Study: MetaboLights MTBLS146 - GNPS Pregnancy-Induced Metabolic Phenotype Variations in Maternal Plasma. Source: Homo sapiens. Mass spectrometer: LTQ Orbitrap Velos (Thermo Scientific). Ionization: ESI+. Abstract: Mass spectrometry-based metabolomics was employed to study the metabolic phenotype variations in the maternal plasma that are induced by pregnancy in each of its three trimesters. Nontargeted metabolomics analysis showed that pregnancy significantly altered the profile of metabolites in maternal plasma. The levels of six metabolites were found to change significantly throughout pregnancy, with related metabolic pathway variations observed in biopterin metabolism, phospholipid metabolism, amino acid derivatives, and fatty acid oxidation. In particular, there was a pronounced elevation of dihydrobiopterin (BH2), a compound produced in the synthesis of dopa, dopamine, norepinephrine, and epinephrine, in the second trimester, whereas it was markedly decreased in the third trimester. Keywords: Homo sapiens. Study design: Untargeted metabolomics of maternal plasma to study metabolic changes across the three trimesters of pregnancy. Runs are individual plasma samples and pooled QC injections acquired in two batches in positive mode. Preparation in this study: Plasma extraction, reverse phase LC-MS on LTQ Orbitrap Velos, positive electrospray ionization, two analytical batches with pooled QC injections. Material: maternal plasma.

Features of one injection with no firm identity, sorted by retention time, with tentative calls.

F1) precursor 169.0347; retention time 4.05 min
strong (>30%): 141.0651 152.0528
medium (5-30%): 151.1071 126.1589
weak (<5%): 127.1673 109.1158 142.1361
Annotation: Best ion formula, uncertain: C5H5N4O3+. A better scan would help confirm this. Some main peaks are unassigned, so the spectrum may be mixed.

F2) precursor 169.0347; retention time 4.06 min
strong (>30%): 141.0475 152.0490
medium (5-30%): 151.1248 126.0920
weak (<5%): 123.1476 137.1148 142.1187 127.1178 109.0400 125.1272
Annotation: Best ion formula, uncertain: C5H5N4O3+. A better scan would help confirm this. Some main peaks are unassigned, so the spectrum may be mixed.

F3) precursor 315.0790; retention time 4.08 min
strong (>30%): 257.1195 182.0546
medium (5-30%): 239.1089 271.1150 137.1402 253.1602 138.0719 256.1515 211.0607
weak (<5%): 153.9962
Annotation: The ion is C10H16N2NaO8+. A better scan would help confirm this. Some main peaks are unassigned, so the spectrum may be mixed.
